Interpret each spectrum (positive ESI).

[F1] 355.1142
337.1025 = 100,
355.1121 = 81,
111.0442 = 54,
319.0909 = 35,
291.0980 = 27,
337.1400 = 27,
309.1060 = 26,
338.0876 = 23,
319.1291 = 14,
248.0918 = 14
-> Likely formula C15H18N2O8 ([M+H]+, ion C15H19N2O8+). (p = 0.84). It comes off at 43 s.
Peak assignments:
355.1121 C15H19N2O8+ precursor
338.0876 C15H16NO8+ (NH3 lost)
337.1025 C15H17N2O7+ (H2O lost)
291.0980 C14H15N2O5+ (CH2O2 + H2O lost)
248.0918 C13H14NO4+
111.0442 C6H7O2+

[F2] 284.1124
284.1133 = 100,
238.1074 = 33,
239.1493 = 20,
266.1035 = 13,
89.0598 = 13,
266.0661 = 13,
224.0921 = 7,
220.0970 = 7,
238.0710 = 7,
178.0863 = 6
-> Likely formula C13H17NO6 ([M+H]+, ion C13H18NO6+). (p = 0.71). It comes off at 98 s.
Peak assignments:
284.1133 C13H18NO6+ precursor
266.1035 C13H16NO5+ (H2O lost)
238.1074 C12H16NO4+ (CH2O2 lost)
238.0710 C11H12NO5+ (C2H6O lost)
224.0921 C11H14NO4+ (C2H4O2 lost)
220.0970 C12H14NO3+ (CH2O2 + H2O lost)
178.0863 C10H12NO2+
89.0598 C4H9O2+

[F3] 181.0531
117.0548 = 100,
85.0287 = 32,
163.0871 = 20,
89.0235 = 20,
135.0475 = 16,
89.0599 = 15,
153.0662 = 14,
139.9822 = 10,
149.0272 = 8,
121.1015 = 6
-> Likely formula C6H12O4S ([M+H]+, ion C6H13O4S+). (p = 0.89). It comes off at 62 s.
Peak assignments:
149.0272 C5H9O3S+ (CH4O lost)
135.0475 C5H11O2S+ (CH2O2 lost)
117.0548 C5H9O3+ (CH4OS lost)
89.0599 C4H9O2+ (C2H4O2S lost)
89.0235 C3H5O3+ (C3H8OS lost)
85.0287 C4H5O2+ (C2H8O2S lost)

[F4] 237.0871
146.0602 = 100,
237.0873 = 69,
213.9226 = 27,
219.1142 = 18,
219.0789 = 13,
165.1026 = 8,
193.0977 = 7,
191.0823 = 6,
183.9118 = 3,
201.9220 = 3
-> Ion formula C11H13N2O4+; adduct and structure open. A better scan would help confirm this. (p = 0.94). It comes off at 63 s.
Peak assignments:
237.0873 C11H13N2O4+ precursor
193.0977 C10H13N2O2+ (CO2 lost)
191.0823 C10H11N2O2+ (CH2O2 lost)
165.1026 C9H13N2O+ (C2O3 lost)
146.0602 C9H8NO+ (C2H5NO3 lost)
Structure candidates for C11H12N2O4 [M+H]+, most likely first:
3-(3-hydroxy-2-oxo-2,3-dihydro-1H-indol-3-yl)-alanine, NC(CC1(O)C(=O)Nc2ccccc21)C(=O)O: 0.11
not listed: 0.89

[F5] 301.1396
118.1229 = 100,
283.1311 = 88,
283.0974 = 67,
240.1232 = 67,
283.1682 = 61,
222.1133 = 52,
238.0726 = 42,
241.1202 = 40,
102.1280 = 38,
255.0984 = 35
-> Precursor loses C2H6O to 255.0984. By mass alone: 118.1229 C6H16NO+, 102.1280 C6H16N+. It comes off at 41 s.

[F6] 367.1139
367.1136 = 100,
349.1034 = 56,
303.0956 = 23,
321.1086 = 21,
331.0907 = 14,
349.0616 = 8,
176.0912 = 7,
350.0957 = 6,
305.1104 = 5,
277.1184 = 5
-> Ion formula C16H19N2O8+; adduct and structure open. A better scan would help confirm this. (p = 0.91). It comes off at 59 s.
Peak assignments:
367.1136 C16H19N2O8+ precursor
349.1034 C16H17N2O7+ (H2O lost)
321.1086 C15H17N2O6+ (CH2O2 lost)
303.0956 C12H17NO8+•
277.1184 C14H17N2O4+ (C2H2O4 lost)
176.0912 C7H14NO4+

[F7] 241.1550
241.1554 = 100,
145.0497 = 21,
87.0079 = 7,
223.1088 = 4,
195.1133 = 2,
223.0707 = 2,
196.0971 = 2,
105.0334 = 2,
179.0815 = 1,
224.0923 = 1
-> By mass alone: 87.0079 C3H3O3+. It comes off at 53 s.

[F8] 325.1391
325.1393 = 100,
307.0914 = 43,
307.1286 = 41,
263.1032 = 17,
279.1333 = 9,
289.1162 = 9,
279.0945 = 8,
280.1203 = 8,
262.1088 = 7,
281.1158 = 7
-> Likely formula C15H20N2O6 ([M+H]+, ion C15H21N2O6+). (p = 0.71). It comes off at 106 s.
Peak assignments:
325.1393 C15H21N2O6+ precursor
307.1286 C15H19N2O5+ (H2O lost)
279.1333 C14H19N2O4+ (CH2O2 lost)
263.1032 C13H15N2O4+ (C2H6O2 lost)
262.1088 C14H16NO4+ (CH5NO2 lost)

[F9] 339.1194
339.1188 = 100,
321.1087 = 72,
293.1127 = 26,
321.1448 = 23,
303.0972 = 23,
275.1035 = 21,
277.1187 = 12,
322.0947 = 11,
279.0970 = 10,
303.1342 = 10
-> Likely formula C15H18N2O7 ([M+H]+, ion C15H19N2O7+). (p = 0.86). It comes off at 44 s.
Peak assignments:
339.1188 C15H19N2O7+ precursor
321.1087 C15H17N2O6+ (H2O lost)
303.0972 C15H15N2O5+ (2 H2O lost)
293.1127 C14H17N2O5+ (CH2O2 lost)
279.0970 C13H15N2O5+ (C2H4O2 lost)
277.1187 C14H17N2O4+ (CH2O3 lost)
275.1035 C14H15N2O4+ (CH2O2 + H2O lost)

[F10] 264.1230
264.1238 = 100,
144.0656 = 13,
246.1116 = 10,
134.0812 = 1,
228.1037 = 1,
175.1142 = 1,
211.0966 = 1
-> Likely formula C14H17NO4 ([M+H]+, ion C14H18NO4+). A better scan would help confirm this. (p = 0.72). It comes off at 68 s.
Peak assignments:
264.1238 C14H18NO4+ precursor
211.0966 C11H15O4+ (C3H3N lost)
144.0656 C6H10NO3+
134.0812 C5H12NO3+
Structure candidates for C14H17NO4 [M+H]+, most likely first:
2-morpholin-4-yl-4-oxo-4-phenylbutanoic acid, O=C(CC(C(=O)O)N1CCOCC1)c1ccccc1: 0.28
not listed: 0.72

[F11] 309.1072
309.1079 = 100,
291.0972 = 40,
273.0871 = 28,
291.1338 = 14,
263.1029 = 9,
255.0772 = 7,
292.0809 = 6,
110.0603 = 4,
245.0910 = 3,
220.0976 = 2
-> Likely formula C14H16N2O6 ([M+H]+, ion C14H17N2O6+). (p = 0.86). It comes off at 97 s.
Peak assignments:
309.1079 C14H17N2O6+ precursor
292.0809 C14H14NO6+ (NH3 lost)
291.0972 C14H15N2O5+ (H2O lost)
273.0871 C14H13N2O4+ (2 H2O lost)
263.1029 C13H15N2O4+ (CH2O2 lost)
255.0772 C14H11N2O3+ (3 H2O lost)
220.0976 C12H14NO3+ (C2H3NO3 lost)
110.0603 C6H8NO+

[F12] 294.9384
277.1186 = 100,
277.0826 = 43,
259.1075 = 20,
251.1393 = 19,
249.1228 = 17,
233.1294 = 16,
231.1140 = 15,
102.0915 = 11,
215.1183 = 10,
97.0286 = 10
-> Likely inorganic or metal-containing ion. A better scan would help confirm this. (p = 0.78). It comes off at 39 s.

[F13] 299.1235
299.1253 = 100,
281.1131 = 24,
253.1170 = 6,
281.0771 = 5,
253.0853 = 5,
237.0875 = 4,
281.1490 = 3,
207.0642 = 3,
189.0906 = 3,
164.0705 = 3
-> Best ion formula, uncertain: C13H19N2O6+. A better scan would help confirm this. (p = 0.84). It comes off at 57 s.
Peak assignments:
299.1253 C13H19N2O6+ precursor
281.1131 C13H17N2O5+ (H2O lost)
237.0875 C11H13N2O4+ (C2H6O2 lost)
189.0906 C12H13O2+
164.0705 C9H10NO2+

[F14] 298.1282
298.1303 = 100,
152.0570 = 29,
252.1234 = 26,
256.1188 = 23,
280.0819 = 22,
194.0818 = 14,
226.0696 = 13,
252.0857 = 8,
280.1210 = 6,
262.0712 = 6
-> Best ion formula, uncertain: C14H20NO6+. The call may need more than this one scan. It comes off at 89 s.

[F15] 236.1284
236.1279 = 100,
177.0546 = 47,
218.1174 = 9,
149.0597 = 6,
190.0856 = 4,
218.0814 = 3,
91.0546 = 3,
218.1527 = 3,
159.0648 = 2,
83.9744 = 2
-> Likely formula C13H17NO3 ([M+H]+, ion C13H18NO3+). (p = 0.71). It comes off at 133 s.
Peak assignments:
236.1279 C13H18NO3+ precursor
218.1174 C13H16NO2+ (H2O lost)
190.0856 C11H12NO2+ (C2H6O lost)
177.0546 C10H9O3+ (C3H9N lost)
149.0597 C9H9O2+ (C4H9NO lost)
91.0546 C7H7+

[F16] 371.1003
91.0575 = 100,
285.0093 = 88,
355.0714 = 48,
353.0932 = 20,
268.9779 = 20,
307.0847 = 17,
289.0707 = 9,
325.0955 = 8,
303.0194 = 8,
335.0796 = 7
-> Tentatively COC(=O)CCN1CCN(c2cccc(SC(F)(F)F)c2)CC1 or a related isomer (C15H19F3N2O2S, [M+Na]+). (p = 0.52). It comes off at 101 s.
Peak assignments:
355.0714 C14H15F3N2NaO2S+ (CH4 lost)
325.0955 C14H17F3N2NaS+ (CH2O2 lost)
307.0847 C13H16F3NO2S+•
91.0575 C4H11S+

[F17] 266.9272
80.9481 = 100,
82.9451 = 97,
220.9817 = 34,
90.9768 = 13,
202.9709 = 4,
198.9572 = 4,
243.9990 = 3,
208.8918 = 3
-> Likely inorganic or metal-containing ion. (p = 0.80). It comes off at 37 s.

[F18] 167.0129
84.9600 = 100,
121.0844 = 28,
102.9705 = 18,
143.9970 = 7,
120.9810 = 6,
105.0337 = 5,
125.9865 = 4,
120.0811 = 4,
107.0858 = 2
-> Likely inorganic or metal-containing ion. A better scan would help confirm this. (p = 0.78). It comes off at 90 s.

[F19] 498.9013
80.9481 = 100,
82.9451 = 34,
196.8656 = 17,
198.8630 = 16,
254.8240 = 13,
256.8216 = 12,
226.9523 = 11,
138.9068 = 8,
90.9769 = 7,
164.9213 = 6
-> Likely inorganic or metal-containing ion. (p = 0.80). It comes off at 37 s.

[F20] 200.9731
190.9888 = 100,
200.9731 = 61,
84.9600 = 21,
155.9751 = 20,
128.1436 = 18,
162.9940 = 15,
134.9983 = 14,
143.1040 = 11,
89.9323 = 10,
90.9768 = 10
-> Probably not a sample metabolite as such: calcium adduct ion, CaC8H3NO3+. A better scan would help confirm this. (p = 0.91). It comes off at 35 s.

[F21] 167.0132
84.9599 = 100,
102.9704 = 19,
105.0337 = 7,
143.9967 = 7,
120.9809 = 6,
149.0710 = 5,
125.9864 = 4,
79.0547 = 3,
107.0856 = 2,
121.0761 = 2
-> Likely inorganic or metal-containing ion. (p = 0.80). It comes off at 55 s.

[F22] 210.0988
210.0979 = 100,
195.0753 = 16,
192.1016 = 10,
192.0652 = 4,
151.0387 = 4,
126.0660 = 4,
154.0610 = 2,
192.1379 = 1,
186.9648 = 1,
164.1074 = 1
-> Best ion formula, uncertain: C8H12N5O2+. (p = 0.67). It comes off at 109 s.
Peak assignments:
210.0979 C8H12N5O2+ precursor
195.0753 C7H9N5O2+•
192.0652 C8H8N4O2+•
154.0610 C6H8N3O2+ (C2H4N2 lost)
151.0387 C6H5N3O2+•
126.0660 C5H8N3O+ (C3H4N2O lost)
Structure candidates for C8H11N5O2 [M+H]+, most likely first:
2-amino-6-methoxy-7,9-dimethylpurin-8-one, COc1nc(N)nc2c1n(C)c(=O)n2C: 0.14
8-hydroxy-6-imino-1,3,9-trimethylpurin-2-one, Cn1c(=N)c2nc(O)n(C)c2n(C)c1=O: 0.10
not listed: 0.76

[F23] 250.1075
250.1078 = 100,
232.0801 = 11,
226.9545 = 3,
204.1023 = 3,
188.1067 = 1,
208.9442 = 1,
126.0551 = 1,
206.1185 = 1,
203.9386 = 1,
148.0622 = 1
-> Ion formula C13H16NO4+; adduct and structure open. A better scan would help confirm this. It comes off at 58 s.

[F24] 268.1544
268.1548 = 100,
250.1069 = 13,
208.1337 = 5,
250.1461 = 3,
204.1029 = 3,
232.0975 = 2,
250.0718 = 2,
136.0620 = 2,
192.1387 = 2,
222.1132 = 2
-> Ion formula C14H22NO4+; adduct and structure open. It comes off at 42 s.

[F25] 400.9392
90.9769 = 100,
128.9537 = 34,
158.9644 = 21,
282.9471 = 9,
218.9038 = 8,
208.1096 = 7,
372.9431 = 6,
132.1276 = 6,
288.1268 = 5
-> Likely inorganic or metal-containing ion. (p = 0.80). It comes off at 36 s.

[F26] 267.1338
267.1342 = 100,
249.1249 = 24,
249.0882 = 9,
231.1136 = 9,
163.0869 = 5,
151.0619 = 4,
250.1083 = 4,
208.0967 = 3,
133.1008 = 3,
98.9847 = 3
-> Best ion formula, uncertain: C13H19N2O4+. (p = 0.69). It comes off at 122 s.
Peak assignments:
267.1342 C13H19N2O4+ precursor
250.1083 C13H16NO4+ (NH3 lost)
249.1249 C13H17N2O3+ (H2O lost)
231.1136 C13H15N2O2+ (2 H2O lost)
208.0967 C11H14NO3+ (C2H5NO lost)
163.0869 C9H11N2O+
133.1008 C10H13+

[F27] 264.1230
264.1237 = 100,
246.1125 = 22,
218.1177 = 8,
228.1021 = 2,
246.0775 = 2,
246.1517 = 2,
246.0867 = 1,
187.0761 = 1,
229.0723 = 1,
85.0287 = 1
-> Likely formula C14H17NO4 ([M+H]+, ion C14H18NO4+). (p = 0.84). It comes off at 128 s.
Peak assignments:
264.1237 C14H18NO4+ precursor
246.1125 C14H16NO3+ (H2O lost)
228.1021 C14H14NO2+ (2 H2O lost)
218.1177 C13H16NO2+ (CH2O2 lost)
187.0761 C12H11O2+ (C2H7NO2 lost)
85.0287 C4H5O2+

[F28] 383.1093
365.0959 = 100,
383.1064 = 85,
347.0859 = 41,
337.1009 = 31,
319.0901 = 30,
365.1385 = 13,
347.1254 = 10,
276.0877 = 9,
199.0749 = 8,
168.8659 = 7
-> Unknown. It comes off at 58 s.

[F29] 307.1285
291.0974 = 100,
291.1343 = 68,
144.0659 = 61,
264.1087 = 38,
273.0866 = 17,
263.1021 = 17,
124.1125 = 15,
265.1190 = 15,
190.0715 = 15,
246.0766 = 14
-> Best ion formula, uncertain: C15H19N2O5+. A better scan would help confirm this. (p = 0.78). It comes off at 76 s.
Peak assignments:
291.0974 C14H15N2O5+ (CH4 lost)
273.0866 C14H13N2O4+ (CH6O lost)
265.1190 C13H17N2O4+ (C2H2O lost)
263.1021 C13H15N2O4+ (C2H4O lost)
246.0766 C13H12NO4+ (C2H7NO lost)
190.0715 C7H12NO5+
144.0659 C6H10NO3+
124.1125 C8H14N+

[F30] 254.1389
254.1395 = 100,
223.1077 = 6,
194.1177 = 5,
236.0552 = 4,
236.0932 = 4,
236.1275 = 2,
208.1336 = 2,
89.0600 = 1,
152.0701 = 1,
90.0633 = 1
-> Ion formula C13H20NO4+; adduct and structure open. Another ion of the same compound would help confirm this. It comes off at 58 s.

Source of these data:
Source given for the study: environmental samples
Acquired on: Q-Exactive
Preparation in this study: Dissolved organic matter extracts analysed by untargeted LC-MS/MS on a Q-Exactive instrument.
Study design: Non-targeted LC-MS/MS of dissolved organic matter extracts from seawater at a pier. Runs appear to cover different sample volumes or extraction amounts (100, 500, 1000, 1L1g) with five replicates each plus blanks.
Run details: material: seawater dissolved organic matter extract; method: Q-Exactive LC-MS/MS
Dataset: DOM Scripps Pier - 02162016
Repository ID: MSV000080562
